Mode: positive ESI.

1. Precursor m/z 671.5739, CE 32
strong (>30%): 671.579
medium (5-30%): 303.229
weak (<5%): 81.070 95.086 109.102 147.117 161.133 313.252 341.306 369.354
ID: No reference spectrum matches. No formula scored well. Low-mass fragments fit 147.117 C11H15+, 109.102 C8H13+, 95.086 C7H11+, 81.070 C6H9+. The spectrum may be mixed. Eluted at 1063 s.

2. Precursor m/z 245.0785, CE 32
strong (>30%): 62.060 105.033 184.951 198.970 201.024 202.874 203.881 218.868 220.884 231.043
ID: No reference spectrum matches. No formula scored well. Low-mass fragments fit 62.060 C2H8NO+. The spectrum may be mixed. Eluted at 1059 s.

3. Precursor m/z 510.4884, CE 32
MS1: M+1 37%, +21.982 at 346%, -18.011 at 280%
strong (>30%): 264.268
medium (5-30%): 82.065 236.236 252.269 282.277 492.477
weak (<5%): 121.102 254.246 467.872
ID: Tentatively the lipid Cer 32:1;O2 (C32H63NO3, [M+H]+). Eluted at 1063 s.
Peak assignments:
492.477 C32H62NO2+
264.268 C18H34N+
252.269 C17H34N+
82.065 C5H8N+

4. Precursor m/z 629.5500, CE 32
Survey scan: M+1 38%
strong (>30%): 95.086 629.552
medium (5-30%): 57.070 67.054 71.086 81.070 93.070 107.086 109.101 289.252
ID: Tentative composition C41H73O4+. Eluted at 1062 s.
Peak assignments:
629.552 precursor
289.252 C20H33O+
109.101 C8H13+
107.086 C8H11+
95.086 C7H11+
93.070 C7H9+
81.070 C6H9+
71.086 C5H11+
67.054 C5H7+
57.070 C4H9+

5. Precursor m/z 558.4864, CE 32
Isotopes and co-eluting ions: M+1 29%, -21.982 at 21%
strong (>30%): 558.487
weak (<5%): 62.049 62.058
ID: Composition C34H65NNaO3+; not identified further. Another ion of the same compound would help confirm this. Eluted at 1070 s.

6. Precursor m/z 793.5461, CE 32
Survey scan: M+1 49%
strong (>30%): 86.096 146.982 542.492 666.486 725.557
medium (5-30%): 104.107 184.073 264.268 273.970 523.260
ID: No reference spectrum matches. No formula scored well. Low-mass fragments fit 104.107 C5H14NO+, 86.096 C5H12N+. Eluted at 1072 s.

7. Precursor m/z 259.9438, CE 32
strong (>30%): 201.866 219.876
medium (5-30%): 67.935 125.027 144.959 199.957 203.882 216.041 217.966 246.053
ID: Likely inorganic or metal-containing ion. Eluted at 1082 s.

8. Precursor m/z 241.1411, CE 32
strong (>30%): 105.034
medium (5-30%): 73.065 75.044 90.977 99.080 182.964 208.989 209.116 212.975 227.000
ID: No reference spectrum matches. No formula scored well. Low-mass fragments fit 99.080 C6H11O+, 75.044 C3H7O2+, 73.065 C4H9O+. The spectrum may be mixed. Eluted at 1082 s.

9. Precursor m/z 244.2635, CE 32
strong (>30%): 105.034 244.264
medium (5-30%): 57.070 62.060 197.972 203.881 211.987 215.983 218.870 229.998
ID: Ion C15H34NO+, likely [M+H]+ of C15H33NO; structure open. The spectrum may be mixed. Eluted at 1083 s.

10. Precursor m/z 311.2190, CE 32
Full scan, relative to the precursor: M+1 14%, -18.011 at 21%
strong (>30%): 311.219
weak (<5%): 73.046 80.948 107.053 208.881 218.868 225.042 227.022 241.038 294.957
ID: Probably not a sample metabolite as such: magnesium adduct ion, MgC18H32ONa+. Eluted at 1057 s.

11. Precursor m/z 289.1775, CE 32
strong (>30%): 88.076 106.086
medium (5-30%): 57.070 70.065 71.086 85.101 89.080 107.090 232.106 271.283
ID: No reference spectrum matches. No formula scored well. Low-mass fragments fit 106.086 C4H12NO2+, 88.076 C4H10NO+, 85.101 C6H13+, 71.086 C5H11+, 70.065 C4H8N+, 57.070 C4H9+. Commonly read as 70.065 (proline immonium), though other structures fit. The spectrum may be mixed. Eluted at 1071 s.

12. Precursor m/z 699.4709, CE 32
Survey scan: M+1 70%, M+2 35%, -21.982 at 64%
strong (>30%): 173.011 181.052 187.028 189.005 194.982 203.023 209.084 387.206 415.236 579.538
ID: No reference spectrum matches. No formula scored well. Eluted at 1075 s.

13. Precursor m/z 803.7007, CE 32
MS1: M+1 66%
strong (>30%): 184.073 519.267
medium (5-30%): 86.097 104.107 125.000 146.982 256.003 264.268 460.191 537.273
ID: Ion C46H96N2O6P+, likely [M+H]+ of C46H95N2O6P; structure open. Eluted at 1071 s.
Peak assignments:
264.268 C18H34N+
184.073 C5H15NO4P+
125.000 C2H6O4P+
104.107 C5H14NO+
86.097 C5H12N+

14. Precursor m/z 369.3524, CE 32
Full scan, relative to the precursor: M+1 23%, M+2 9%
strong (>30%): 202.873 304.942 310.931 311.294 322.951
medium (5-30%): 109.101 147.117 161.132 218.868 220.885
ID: Composition C27H45+; not identified further. May be an in-source fragment. Some main peaks are unassigned, so the spectrum may be mixed. Eluted at 1082 s.

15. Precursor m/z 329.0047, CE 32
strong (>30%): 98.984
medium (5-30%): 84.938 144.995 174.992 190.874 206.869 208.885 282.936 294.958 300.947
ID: Likely inorganic or metal-containing ion. The spectrum may be mixed. Eluted at 1083 s.

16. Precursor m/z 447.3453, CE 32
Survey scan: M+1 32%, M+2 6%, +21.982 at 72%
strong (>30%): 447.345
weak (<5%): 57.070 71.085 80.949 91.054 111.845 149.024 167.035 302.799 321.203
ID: Composition C26H48NaO4+; not identified further. Eluted at 1060 s.

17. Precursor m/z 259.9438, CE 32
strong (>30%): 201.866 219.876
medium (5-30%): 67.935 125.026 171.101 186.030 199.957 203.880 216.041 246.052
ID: Likely inorganic or metal-containing ion. Eluted at 1056 s.

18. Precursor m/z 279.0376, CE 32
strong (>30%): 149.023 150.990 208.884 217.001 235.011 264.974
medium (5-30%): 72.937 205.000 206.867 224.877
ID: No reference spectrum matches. Candidate ion formulas, none certain: C8H12N2O7P+ (score 0.23, explains 47%). The spectrum may be mixed. Eluted at 1067 s.

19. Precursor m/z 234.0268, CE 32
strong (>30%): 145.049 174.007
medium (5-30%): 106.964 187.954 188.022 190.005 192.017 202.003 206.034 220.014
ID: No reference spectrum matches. Candidate ion formulas, none certain: C6H9N3O5P+ (score 0.09, explains 47%). Neutral losses: C2H4O2 to 174.007. The spectrum may be mixed. Eluted at 1080 s.

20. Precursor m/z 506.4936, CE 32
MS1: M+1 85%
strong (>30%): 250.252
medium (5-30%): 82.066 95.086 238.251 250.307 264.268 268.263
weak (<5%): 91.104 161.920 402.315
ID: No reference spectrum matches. No formula scored well. Eluted at 1078 s.

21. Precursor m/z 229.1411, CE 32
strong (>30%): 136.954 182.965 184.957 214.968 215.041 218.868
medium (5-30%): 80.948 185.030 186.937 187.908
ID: Likely inorganic or metal-containing ion. The spectrum may be mixed. Eluted at 1070 s.

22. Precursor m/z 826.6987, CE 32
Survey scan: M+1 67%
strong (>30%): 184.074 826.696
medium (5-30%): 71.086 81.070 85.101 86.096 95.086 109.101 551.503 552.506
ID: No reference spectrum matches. No formula scored well. Low-mass fragments fit 109.101 C8H13+, 95.086 C7H11+, 86.096 C5H12N+, 85.101 C6H13+, 81.070 C6H9+, 71.086 C5H11+. Eluted at 1067 s.

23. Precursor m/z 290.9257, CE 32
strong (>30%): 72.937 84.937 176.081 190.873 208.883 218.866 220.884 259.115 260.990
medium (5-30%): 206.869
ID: Likely inorganic or metal-containing ion. The spectrum may be mixed. Eluted at 1078 s.

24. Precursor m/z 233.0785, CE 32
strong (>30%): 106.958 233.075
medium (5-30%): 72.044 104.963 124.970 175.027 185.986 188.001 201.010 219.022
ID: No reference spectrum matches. No formula scored well. Low-mass fragments fit 72.044 C3H6NO+. The spectrum may be mixed. Eluted at 1084 s.

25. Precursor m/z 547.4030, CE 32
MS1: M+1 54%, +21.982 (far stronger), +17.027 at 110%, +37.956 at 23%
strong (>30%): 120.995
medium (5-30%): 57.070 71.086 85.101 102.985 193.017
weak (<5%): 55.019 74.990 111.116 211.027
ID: Ion C30H59O6S+, likely [M+H]+ of C30H58O6S; structure open. Eluted at 1061 s.
Possible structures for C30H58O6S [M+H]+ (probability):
Propanoic acid, 3,3'-sulfonylbis-, didodecyl ester, CCCCCCCCCCCCOC(=O)CCS(=O)(=O)CCC(=O)OCCCCCCCCCCCC 0.40
other 0.60
Peak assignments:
193.017 C6H9O5S+
120.995 C3H5O3S+
102.985 C3H3O2S+
85.101 C6H13+
71.086 C5H11+
57.070 C4H9+

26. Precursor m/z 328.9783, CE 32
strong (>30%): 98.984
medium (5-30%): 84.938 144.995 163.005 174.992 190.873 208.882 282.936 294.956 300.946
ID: Likely inorganic or metal-containing ion. Eluted at 1057 s.

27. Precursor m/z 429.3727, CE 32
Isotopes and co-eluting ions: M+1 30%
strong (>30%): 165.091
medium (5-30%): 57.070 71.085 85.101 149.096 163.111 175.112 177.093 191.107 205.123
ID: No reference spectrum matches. Candidate ion formulas, none certain: C29H49O2+ (score 0.90, explains 81%). If C29H49O2+: fragment formulas: 205.123 C13H17O2+, 191.107 C12H15O2+, 175.112 C12H15O+, 165.091 C10H13O2+, 163.111 C11H15O+, 149.096 C10H13O+, 85.101 C6H13+, 71.085 C5H11+, 57.070 C4H9+. Eluted at 1060 s.

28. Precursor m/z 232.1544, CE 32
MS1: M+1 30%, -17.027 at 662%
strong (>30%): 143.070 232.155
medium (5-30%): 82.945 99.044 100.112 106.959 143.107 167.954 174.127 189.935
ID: Tentative composition C11H22NO4+. Eluted at 1086 s.
Peak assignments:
232.155 precursor
143.107 C8H15O2+
143.070 C7H11O3+
100.112 C6H14N+
99.044 C5H7O2+

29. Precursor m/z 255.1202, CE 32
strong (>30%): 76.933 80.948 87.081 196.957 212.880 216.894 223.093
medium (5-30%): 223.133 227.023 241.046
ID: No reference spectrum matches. No formula scored well. Neutral losses: CH4O to 223.093. Low-mass fragments fit 87.081 C5H11O+. The spectrum may be mixed. Eluted at 1056 s.

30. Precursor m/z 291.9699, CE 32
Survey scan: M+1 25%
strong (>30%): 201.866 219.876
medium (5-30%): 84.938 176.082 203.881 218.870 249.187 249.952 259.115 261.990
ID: Likely inorganic or metal-containing ion. Eluted at 1063 s.

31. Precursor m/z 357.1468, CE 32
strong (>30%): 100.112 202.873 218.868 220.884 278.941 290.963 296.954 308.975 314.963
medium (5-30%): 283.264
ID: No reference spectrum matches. No formula scored well. Low-mass fragments fit 100.112 C6H14N+. The spectrum may be mixed. Eluted at 1057 s.

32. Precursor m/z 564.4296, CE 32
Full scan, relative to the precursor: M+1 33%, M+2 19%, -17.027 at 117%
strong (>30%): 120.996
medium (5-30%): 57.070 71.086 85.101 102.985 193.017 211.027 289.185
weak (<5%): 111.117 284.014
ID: Ion C30H62NO6S+, likely [M+NH4]+ of C30H58O6S; structure open. Eluted at 1062 s.
Possible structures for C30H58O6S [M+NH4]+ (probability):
Propanoic acid, 3,3'-sulfonylbis-, didodecyl ester, CCCCCCCCCCCCOC(=O)CCS(=O)(=O)CCC(=O)OCCCCCCCCCCCC 0.46
other 0.54
Peak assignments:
211.027 C6H11O6S+
193.017 C6H9O5S+
120.996 C3H5O3S+
111.117 C8H15+
102.985 C3H3O2S+
85.101 C6H13+
71.086 C5H11+
57.070 C4H9+

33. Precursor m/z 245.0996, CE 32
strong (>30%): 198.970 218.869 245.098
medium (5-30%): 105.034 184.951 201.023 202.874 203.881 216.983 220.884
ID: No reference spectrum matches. No formula scored well. The spectrum may be mixed. Eluted at 1080 s.

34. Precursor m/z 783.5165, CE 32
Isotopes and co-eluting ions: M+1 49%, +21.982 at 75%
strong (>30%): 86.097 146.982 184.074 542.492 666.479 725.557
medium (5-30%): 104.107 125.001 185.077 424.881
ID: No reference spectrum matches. No formula scored well. Low-mass fragments fit 104.107 C5H14NO+, 86.097 C5H12N+. Eluted at 1072 s.

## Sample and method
Acquired on: Thermo Q Exactive HF-X Orbitrap
Run type: pooled QC
Sample metadata: chromatography: Reversed phase; Acquity UPLC HSS T3 C18 (100 x 2.1mm, 1.8um); material: Seminal plasma
Dataset: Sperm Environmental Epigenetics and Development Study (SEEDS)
